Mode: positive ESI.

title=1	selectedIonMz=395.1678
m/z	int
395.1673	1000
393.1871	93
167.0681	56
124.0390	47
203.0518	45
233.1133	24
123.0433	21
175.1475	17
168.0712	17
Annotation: Best ion formula, uncertain: C18H28NaO8+. Retention time: 3.9 min.
Fragment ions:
- 123.0433 C7H7O2+
- 167.0681 C7H12NaO3+
- 175.1475 C13H19+
- 203.0518 C6H12NaO6+
- 233.1133 C12H18NaO3+
- 395.1673 precursor

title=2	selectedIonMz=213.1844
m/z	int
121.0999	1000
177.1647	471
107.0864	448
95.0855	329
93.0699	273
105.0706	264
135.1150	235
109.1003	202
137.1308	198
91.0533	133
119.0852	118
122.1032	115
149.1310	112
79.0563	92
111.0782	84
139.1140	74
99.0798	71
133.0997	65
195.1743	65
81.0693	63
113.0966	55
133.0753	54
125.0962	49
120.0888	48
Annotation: Best ion formula, uncertain: C13H25O2+. Possibly formed in the source. Retention time: 3.9 min.

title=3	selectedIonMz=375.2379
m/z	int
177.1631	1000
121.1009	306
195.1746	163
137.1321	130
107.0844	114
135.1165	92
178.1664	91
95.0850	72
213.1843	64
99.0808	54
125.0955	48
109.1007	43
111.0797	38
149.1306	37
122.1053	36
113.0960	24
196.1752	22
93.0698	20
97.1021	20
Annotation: Tentatively Tsangane L 3-glucoside, CC1=C(CCC(C)O)C(C)(C)CC(OC2OC(CO)C(O)C(O)C2O)C1 or a related isomer (C19H34O7, [M+H]+). Class: Prenol lipids. Retention time: 4.0 min.
Chance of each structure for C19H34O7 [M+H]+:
- Tsangane L 3-glucoside, CC1=C(CCC(C)O)C(C)(C)CC(OC2OC(CO)C(O)C(O)C2O)C1 0.34
- CC1=C(CCC(C)OC2OC(CO)C(O)C(O)C2O)C(C)(C)CC(O)C1 0.12
- something else 0.54
Fragment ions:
- 95.0850 C7H11+
- 99.0808 C6H11O+
- 107.0844 C8H11+
- 109.1007 C8H13+
- 121.1009 C9H13+
- 125.0955 C8H13O+
- 135.1165 C10H15+
- 137.1321 C10H17+
- 177.1631 C13H21+
- 195.1746 C13H23O+
- 213.1843 C13H25O2+

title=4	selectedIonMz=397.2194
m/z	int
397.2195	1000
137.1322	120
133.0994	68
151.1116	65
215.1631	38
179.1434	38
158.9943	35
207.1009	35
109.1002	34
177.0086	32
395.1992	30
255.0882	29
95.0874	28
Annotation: Tentatively Tsangane L 3-glucoside, CC1=C(CCC(C)O)C(C)(C)CC(OC2OC(CO)C(O)C(O)C2O)C1 or a related isomer (C19H34O7, [M+Na]+). Class: Prenol lipids. This ion alone may not settle the call. Retention time: 4.0 min.
Fragment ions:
- 109.1002 C8H13+
- 137.1322 C10H17+
- 151.1116 C10H15O+
- 179.1434 C12H19O+
- 207.1009 C12H15O3+
- 215.1631 C12H23O3+
- 397.2195 precursor

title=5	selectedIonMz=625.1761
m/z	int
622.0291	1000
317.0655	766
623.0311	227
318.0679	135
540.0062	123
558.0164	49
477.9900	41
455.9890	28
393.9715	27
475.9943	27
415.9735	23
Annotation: Ion formula C28H33O16+; adduct and structure open. Some main peaks are unassigned, so the spectrum may be mixed. Retention time: 4.0 min.

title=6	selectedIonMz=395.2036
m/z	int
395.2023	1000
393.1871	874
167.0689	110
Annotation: Best ion formula, uncertain: C19H32NaO7+. This ion alone may not settle the call. Retention time: 4.1 min.

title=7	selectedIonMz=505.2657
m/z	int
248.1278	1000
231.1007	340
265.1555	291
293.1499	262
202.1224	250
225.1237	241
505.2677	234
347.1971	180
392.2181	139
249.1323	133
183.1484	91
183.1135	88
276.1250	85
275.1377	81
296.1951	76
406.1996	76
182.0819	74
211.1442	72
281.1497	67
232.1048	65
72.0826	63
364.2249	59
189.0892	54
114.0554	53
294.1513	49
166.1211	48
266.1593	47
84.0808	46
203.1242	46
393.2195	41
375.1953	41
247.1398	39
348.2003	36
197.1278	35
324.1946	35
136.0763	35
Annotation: Ion C25H37N4O7+, likely [M+H]+ of C25H36N4O7; structure open. Retention time: 4.3 min.
Chance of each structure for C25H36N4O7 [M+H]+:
- CC(=O)NC(C)C(=O)NC1C(=O)NC(C(C)C)C(=O)NC(C(=O)O)Cc2ccc(cc2)OC1C(C)C (in silico) 0.15
- something else 0.85
Fragment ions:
- 84.0808 C5H10N+
- 114.0554 C5H8NO2+
- 183.1484 C10H19N2O+
- 202.1224 C13H16NO+
- 211.1442 C11H19N2O2+
- 225.1237 C11H17N2O3+
- 231.1007 C14H15O3+
- 248.1278 C14H18NO3+
- 265.1555 C17H19N3+•
- 275.1377 C15H19N2O3+
- 281.1497 C14H21N2O4+
- 293.1499 C15H21N2O4+
- 296.1951 C15H26N3O3+
- 347.1971 C19H27N2O4+
- 364.2249 C24H30NO2+
- 505.2677 precursor

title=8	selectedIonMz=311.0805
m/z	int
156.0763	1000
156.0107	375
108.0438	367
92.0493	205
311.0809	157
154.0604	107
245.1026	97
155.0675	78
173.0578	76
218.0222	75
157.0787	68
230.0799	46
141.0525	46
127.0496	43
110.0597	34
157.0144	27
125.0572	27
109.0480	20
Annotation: [M+H]+ of C12H14N4O4S, probably Sulfadimethoxine, COc1cc(NS(=O)(=O)c2ccc(N)cc2)nc(OC)n1. Class: Benzene and substituted derivatives. Retention time: 4.4 min.
Chance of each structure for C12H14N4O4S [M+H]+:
- Sulfadimethoxine, COc1cc(NS(=O)(=O)c2ccc(N)cc2)nc(OC)n1 0.79
- sulphamoprine, COc1cc(OC)nc(NS(=O)(=O)c2ccc(N)cc2)n1 0.09
- Sulfadoxine, COc1ncnc(NS(=O)(=O)c2ccc(N)cc2)c1OC 0.05
- something else 0.07
Fragment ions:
- 92.0493 C6H6N+ (*c1ccc(N)cc1)
- 108.0438 C6H6NO+
- 127.0496 C5H7N2O2+
- 154.0604 C6H8N3O2+ (*Nc1cc(OC)nc(OC)n1)
- 156.0107 C6H6NO2S+ (*S(=O)(=O)c1ccc(N)cc1)
- 156.0763 C6H10N3O2+ (*Nc1cc(OC)nc(OC)n1)
- 218.0222 C6H8N3O4S+ (*S(=O)(=O)Nc1cc(OC)nc(OC)n1)
- 245.1026 C12H13N4O2+
- 311.0809 precursor

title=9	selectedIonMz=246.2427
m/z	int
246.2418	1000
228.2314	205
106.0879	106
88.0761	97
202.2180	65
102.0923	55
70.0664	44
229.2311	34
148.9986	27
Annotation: Ion formula C14H32NO2+; adduct and structure open. This scan alone may not settle the call. Retention time: 5.1 min.

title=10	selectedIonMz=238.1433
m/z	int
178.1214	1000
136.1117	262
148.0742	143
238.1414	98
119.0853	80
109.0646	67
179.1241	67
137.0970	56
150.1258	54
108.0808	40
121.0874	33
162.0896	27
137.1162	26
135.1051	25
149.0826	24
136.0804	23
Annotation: Ion C13H20NO3+, likely [M+H]+ of C13H19NO3; structure open. Retention time: 5.4 min.
Fragment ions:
- 109.0646 C7H9O+
- 119.0853 C9H11+
- 136.1117 C9H14N+
- 178.1214 C11H16NO+
- 238.1414 precursor

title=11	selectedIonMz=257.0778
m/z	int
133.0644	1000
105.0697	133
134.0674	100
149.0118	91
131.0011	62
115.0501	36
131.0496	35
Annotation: Tentatively 1'-Acetoxychavicol acetate, C=CC(OC(C)=O)c1ccc(OC(C)=O)cc1 (C13H14O4, [M+Na]+). Retention time: 5.7 min.
Chance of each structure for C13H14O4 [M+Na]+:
- 1'-Acetoxychavicol acetate, C=CC(OC(C)=O)c1ccc(OC(C)=O)cc1 0.62
- 4-hydroxy cinnamyl alcohol diacetate, CC(=O)OCC=Cc1ccc(OC(C)=O)cc1 0.05
- something else 0.33
Fragment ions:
- 105.0697 C8H9+
- 133.0644 C9H9O+

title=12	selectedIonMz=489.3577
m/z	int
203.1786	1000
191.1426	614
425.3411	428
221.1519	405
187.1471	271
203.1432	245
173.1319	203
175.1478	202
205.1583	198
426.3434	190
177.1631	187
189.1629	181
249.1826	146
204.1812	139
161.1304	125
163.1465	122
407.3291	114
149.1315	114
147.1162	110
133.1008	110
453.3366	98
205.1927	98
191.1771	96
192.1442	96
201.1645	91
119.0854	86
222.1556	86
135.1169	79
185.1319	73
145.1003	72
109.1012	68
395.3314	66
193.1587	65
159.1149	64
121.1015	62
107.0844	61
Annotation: Tentatively bayogenin, CC1(C)CCC2(C(=O)O)CCC3(C)C(=CCC4C5(C)CC(O)C(O)C(C)(CO)C5CCC43C)C2C1 or a related isomer (C30H48O5, [M+H]+). Retention time: 6.2 min.
Chance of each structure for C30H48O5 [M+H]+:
- bayogenin, CC1(C)CCC2(C(=O)O)CCC3(C)C(=CCC4C5(C)CC(O)C(O)C(C)(CO)C5CCC43C)C2C1 0.34
- Asiatic Acid, CC1CCC2(C(=O)O)CCC3(C)C(=CCC4C5(C)CC(O)C(O)C(C)(CO)C5CCC43C)C2C1C 0.21
- CC1CCC2(C(=O)O)CCC3(C)C(=CCC4C5(CO)CC(O)C(O)C(C)(C)C5CCC43C)C2C1C 0.03
- something else 0.42
Fragment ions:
- 107.0844 C8H11+
- 109.1012 C8H13+
- 119.0854 C9H11+
- 121.1015 C9H13+
- 133.1008 C10H13+
- 135.1169 C10H15+
- 145.1003 C11H13+
- 147.1162 C11H15+
- 149.1315 C11H17+
- 173.1319 C13H17+
- 175.1478 C13H19+
- 177.1631 C13H21+
- 185.1319 C14H17+
- 187.1471 C14H19+
- 189.1629 C14H21+
- 191.1426 C13H19O+
- 193.1587 C13H21O+
- 203.1432 C14H19O+
- 203.1786 C15H23+
- 205.1583 C14H21O+
- 221.1519 C14H21O2+
- 395.3314 C28H43O+
- 407.3291 C29H43O+
- 425.3411 C29H45O2+
- 453.3366 C30H45O3+

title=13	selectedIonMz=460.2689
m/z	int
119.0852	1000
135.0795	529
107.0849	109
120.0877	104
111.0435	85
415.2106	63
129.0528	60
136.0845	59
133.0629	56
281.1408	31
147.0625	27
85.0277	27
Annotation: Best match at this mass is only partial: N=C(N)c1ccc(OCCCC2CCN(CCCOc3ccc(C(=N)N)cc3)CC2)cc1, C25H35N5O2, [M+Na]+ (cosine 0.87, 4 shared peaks). Fragments with one fitting formula: 119.0852 C9H11+, 107.0849 C8H11+. Retention time: 6.3 min.

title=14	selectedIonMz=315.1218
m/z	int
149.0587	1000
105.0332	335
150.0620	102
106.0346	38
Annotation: Tentatively Diethylene glycol dibenzoate, O=C(OCCOCCOC(=O)c1ccccc1)c1ccccc1 (C18H18O5, [M+H]+). Retention time: 6.5 min.
Chance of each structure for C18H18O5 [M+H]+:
- Diethylene glycol dibenzoate, O=C(OCCOCCOC(=O)c1ccccc1)c1ccccc1 0.69
- something else 0.31
Fragment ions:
- 105.0332 C7H5O+
- 149.0587 C9H9O2+

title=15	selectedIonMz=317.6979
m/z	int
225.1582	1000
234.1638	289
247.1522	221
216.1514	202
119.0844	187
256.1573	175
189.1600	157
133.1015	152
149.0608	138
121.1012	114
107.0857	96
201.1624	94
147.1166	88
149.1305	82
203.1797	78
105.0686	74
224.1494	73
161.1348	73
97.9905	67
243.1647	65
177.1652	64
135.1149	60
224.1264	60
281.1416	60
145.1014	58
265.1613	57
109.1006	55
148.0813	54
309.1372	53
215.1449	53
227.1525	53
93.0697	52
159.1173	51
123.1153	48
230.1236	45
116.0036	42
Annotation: Fragments with one fitting formula: 109.1006 C8H13+, 107.0857 C8H11+, 93.0697 C7H9+. Retention time: 7.2 min.

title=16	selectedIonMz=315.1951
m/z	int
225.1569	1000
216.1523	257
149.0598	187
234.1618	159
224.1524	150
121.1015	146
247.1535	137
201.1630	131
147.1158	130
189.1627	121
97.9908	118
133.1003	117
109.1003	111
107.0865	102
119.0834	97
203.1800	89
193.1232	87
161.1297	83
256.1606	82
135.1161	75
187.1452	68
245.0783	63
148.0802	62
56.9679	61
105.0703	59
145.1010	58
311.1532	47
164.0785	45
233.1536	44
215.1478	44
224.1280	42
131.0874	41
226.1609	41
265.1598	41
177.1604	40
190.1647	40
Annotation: Ion formula C20H27O3+; adduct and structure open. This scan alone may not settle the call. Retention time: 7.2 min.

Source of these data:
Source given for the study: food metagenome
Acquired on: maXis
Sample metadata: extract: ethanol-water (19:1); material: Peach_raw; method: C18 reverse phase UHPLC, ESI positive, Bruker maXis impact HD; setting: solid material, frozen; food category: food_source_plant
Dataset: GFOP - Food - Beverage - Data set 1
Tags: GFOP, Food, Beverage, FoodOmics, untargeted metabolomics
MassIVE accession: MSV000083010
